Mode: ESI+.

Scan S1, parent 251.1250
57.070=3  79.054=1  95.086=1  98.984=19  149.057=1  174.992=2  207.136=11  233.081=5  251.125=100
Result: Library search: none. No confident formula. Mass differences fit CO2 to 207.136. Small ions: 57.070 C4H9+. Retention 17.4 min.

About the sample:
Study design: Solid-state fermentation of Fuzhuan brick tea with Eurotium cristatum was followed over several days under different temperatures and moisture contents. The design compares fermentation time, temperature and initial moisture, with blanks, media controls and QC runs.
Sample metadata: run type: blank
Dataset: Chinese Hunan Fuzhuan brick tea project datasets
